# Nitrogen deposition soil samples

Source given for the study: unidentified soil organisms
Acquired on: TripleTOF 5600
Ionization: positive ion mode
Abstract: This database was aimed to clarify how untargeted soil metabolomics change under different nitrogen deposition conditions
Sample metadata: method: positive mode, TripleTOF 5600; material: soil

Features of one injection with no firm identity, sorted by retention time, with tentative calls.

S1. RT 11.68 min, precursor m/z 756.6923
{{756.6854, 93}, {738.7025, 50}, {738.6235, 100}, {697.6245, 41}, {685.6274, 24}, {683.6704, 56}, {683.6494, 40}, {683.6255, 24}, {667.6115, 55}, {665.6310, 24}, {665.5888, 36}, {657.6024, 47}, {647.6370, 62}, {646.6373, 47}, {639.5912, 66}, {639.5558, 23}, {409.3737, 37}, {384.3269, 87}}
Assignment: Losses from the precursor: C3H9N to 697.6245, C3H9NO2 to 665.6310. No confident formula. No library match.

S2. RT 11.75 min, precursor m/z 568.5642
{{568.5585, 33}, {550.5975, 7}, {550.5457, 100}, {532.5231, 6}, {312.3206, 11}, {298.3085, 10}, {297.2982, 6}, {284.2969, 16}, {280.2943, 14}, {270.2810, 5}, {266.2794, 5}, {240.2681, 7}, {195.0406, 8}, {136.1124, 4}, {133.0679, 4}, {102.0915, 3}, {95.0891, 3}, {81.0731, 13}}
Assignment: Ion formula C36H74NO3+; adduct and structure open. A better scan would help confirm this.

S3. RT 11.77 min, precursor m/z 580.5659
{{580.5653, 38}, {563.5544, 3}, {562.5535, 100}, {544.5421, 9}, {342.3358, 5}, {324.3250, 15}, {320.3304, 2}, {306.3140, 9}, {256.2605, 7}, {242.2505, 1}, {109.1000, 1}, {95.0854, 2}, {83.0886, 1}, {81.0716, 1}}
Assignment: Losses from the precursor: H2O to 562.5535. Main product ions: 562.5535 C37H72NO2+, 324.3250 C21H42NO+. A weak lead: Cer 37:1;O2, C37H73NO3, [M+H]+.

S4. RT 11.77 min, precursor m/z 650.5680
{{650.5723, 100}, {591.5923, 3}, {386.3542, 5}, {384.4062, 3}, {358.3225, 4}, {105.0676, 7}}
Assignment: Likely the lipid Cer 38:0;O4 (C38H77NO5, [M+Na]+). This ion alone may not settle the call.

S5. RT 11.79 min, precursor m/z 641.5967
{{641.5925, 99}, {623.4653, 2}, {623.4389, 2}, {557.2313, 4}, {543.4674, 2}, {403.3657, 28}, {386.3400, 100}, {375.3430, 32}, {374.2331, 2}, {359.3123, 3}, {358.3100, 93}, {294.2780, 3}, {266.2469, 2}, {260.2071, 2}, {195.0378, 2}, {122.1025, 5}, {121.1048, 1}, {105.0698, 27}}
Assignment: Fragments: 386.3400 C26H44NO+, 358.3100 C24H40NO+. C42H77N2O2+; most likely C42H76N2O2 as [M+H]+. No structure assigned.
Candidates for C42H76N2O2 [M+H]+, with the chance of each: CCCCCCCCCCCCCCCCCC(=O)NCc1cccc(CNC(=O)CCCCCCCCCCCCCCC)c1 (in silico) 0.21 | something else 0.79

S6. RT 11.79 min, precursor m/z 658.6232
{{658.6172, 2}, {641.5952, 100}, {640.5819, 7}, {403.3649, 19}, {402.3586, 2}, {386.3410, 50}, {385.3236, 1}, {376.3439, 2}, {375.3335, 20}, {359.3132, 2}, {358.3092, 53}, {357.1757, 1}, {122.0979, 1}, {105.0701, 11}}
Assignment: Losses from the precursor: NH3 to 641.5952. Best ion formula, uncertain: C42H80N3O2+.
Candidates for C42H76N2O2 [M+NH4]+, with the chance of each: CCCCCCCCCCCCCCCCCC(=O)NCc1cccc(CNC(=O)CCCCCCCCCCCCCCC)c1 (in silico) 0.20 | something else 0.80

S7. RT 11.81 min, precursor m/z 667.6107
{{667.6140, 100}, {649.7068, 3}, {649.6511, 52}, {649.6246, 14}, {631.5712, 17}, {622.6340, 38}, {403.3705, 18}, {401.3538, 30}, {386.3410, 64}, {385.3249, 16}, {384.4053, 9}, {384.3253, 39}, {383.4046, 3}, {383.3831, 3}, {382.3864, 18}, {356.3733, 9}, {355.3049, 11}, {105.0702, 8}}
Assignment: Best ion formula, uncertain: C44H79N2O2+. This ion alone may not settle the call.

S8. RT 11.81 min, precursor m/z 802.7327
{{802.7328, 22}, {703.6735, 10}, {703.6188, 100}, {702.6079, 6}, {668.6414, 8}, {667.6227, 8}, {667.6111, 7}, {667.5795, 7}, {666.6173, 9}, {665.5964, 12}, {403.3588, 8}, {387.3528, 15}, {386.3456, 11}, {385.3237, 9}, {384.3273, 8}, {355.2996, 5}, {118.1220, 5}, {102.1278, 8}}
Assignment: Fragments with one fitting formula: 118.1220 C6H16NO+, 102.1278 C6H16N+. No confident formula. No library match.

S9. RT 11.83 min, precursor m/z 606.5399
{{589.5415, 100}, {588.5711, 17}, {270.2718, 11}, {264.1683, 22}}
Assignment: Likely the lipid Cer 36:0;O3 (C36H73NO4, [M+Na]+). This ion alone may not settle the call.

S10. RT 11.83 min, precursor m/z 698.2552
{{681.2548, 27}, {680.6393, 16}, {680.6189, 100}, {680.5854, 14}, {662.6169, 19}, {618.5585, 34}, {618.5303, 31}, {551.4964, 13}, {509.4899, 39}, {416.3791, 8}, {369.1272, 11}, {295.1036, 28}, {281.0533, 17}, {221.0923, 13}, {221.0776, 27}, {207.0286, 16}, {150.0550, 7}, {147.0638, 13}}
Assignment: Reads as siloxane background ion. A better scan would help confirm this.

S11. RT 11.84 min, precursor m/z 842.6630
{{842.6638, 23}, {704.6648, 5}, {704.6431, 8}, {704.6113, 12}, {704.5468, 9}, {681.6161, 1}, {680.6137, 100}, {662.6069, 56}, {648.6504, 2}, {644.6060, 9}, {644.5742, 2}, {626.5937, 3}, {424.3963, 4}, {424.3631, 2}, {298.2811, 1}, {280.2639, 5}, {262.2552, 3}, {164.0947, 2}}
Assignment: Losses from the precursor: C6H10O5 to 680.6137. Assigned ions: 704.6113 C44H82NO5+, 680.6137 C42H82NO5+, 662.6069 C42H80NO4+. Likely the lipid HexCer 42:2;O4 (C48H91NO10, [M+H]+).

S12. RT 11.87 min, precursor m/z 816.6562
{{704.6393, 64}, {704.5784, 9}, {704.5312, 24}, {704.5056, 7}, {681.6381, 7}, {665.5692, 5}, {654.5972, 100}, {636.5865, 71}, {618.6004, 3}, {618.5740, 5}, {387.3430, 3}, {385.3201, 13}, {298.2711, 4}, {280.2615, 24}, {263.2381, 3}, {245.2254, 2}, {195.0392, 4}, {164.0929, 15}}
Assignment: Fragments: 654.5972 C40H80NO5+, 636.5865 C40H78NO4+. A weak lead: HexCer 40:1;O4, C46H89NO10, [M+H]+.

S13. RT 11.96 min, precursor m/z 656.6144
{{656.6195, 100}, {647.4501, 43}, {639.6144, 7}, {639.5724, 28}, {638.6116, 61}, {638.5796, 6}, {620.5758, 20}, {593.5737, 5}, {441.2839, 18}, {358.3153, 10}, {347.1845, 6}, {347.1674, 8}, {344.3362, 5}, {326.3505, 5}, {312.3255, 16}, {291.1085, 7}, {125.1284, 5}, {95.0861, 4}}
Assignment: Best ion formula, uncertain: C40H82NO5+. A better scan would help confirm this.

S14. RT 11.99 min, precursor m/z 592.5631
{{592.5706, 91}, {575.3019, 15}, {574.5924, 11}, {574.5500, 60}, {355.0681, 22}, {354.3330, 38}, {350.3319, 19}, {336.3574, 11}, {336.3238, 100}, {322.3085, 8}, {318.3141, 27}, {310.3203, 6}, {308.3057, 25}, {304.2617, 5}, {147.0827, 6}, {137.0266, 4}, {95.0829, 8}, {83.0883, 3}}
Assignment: Losses from the precursor: H2O to 574.5500. Fragments: 574.5500 C38H72NO2+, 354.3330 C22H44NO2+, 336.3238 C22H42NO+. C38H74NO3+; most likely C38H73NO3 as [M+H]+. No structure assigned.

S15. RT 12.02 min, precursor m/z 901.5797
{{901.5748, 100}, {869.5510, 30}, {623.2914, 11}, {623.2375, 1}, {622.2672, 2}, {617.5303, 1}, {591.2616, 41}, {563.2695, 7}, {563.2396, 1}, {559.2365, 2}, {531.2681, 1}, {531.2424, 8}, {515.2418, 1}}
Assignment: Losses from the precursor: CH4O to 869.5510. Best ion formula, uncertain: C56H77N4O6+. Class: Tetrapyrroles and derivatives.

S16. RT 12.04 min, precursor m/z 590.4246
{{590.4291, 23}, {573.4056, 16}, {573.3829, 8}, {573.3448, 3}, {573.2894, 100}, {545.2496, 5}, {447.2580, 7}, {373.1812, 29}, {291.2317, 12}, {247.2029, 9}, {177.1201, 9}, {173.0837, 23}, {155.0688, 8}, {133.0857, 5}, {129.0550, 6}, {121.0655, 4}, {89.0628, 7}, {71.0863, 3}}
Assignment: Assigned ions: 573.4056 C31H57O9+, 291.2317 C19H31O2+. Best ion formula, uncertain: C31H60NO9+.

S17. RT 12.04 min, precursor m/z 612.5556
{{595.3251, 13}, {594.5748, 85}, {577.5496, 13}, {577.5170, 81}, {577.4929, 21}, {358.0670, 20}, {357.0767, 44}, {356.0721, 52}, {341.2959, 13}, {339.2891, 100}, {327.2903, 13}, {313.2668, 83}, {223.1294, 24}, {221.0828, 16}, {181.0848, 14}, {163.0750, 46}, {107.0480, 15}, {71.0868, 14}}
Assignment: Losses from the precursor: H2O + NH3 to 577.5170. Assigned ions: 577.5170 C37H69O4+, 339.2891 C21H39O3+, 181.0848 C10H13O3+, 163.0750 C10H11O2+, 107.0480 C7H7O+, 71.0868 C5H11+. Best ion formula, uncertain: C37H74NO5+.

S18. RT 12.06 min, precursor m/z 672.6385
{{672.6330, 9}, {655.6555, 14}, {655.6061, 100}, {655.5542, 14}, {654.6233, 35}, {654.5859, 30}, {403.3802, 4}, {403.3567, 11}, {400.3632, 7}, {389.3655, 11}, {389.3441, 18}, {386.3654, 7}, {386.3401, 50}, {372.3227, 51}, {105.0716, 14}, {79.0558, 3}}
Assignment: Losses from the precursor: H2O to 654.6233. Formula candidates: C43H82N3O2+ (71% of fragment height). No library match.

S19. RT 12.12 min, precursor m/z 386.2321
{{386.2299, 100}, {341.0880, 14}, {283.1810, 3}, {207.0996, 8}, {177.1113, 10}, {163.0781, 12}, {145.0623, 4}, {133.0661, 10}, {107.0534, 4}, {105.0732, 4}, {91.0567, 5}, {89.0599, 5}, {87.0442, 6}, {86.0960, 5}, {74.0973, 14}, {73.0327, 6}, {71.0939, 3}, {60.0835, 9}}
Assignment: Fragments with one fitting formula: 89.0599 C4H9O2+, 87.0442 C4H7O2+, 86.0960 C5H12N+, 74.0973 C4H12N+. Possible markers: 89.0599 (polyethylene glycol unit), 86.0960 (leucine or isoleucine immonium). No confident formula. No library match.

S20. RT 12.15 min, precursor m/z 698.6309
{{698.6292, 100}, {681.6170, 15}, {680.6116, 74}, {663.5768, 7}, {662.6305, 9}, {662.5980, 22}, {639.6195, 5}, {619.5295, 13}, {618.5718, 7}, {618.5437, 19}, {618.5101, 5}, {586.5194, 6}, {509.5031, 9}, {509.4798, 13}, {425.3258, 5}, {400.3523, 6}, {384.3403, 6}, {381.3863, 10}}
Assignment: Fragments: 680.6116 C42H82NO5+, 618.5437 C39H72NO4+. Best ion formula, uncertain: C42H84NO6+.

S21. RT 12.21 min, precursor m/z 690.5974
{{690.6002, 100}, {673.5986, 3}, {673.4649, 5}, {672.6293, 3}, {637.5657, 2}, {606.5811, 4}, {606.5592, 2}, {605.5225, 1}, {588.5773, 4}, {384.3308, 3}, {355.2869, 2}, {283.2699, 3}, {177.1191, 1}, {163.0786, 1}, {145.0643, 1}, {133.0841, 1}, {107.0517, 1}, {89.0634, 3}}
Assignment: Best ion formula, uncertain: C41H81NNaO5+. This ion alone may not settle the call.

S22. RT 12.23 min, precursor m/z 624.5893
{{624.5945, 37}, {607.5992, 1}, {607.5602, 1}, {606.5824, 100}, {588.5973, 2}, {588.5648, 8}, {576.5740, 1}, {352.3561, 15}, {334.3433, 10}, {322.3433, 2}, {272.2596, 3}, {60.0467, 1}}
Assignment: Losses from the precursor: H2O to 606.5824. Peaks explained: 606.5824 C39H76NO3+, 352.3561 C23H46NO+, 334.3433 C23H44N+. A weak lead: Cer 39:1;O3, C39H77NO4, [M+H]+.

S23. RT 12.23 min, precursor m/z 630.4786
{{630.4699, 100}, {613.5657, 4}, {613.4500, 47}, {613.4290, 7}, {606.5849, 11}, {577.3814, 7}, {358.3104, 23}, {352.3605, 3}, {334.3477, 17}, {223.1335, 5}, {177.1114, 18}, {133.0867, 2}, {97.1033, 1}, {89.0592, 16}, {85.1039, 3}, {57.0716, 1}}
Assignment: Losses from the precursor: NH3 to 613.4500. Fragments with one fitting formula: 89.0592 C4H9O2+. Possible markers: 89.0592 (polyethylene glycol unit). Formula candidates: C37H64N3O5+ (69% of fragment height); C38H64NO6+ (75% of fragment height). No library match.

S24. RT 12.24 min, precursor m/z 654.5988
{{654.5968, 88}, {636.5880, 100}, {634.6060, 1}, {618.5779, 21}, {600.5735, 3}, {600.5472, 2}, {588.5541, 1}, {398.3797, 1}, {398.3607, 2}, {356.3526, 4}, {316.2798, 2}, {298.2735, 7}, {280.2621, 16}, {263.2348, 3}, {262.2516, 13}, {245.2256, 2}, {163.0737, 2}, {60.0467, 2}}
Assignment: Losses from the precursor: H2O to 636.5880, 2 H2O to 618.5779. Fragment formulas: 636.5880 C40H78NO4+, 618.5779 C40H76NO3+, 280.2621 C18H34NO+, 262.2516 C18H32N+. A weak lead: Cer 40:1;O4, C40H79NO5, [M+H]+.

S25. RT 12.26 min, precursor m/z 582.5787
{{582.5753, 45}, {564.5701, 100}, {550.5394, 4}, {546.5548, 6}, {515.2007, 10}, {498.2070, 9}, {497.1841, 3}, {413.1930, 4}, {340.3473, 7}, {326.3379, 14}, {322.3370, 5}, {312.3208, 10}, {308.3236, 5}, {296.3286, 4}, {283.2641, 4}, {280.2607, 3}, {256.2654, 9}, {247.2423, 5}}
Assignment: Losses from the precursor: H2O to 564.5701. Likely the lipid Cer 37:0;O2 (C37H75NO3, [M+H]+).
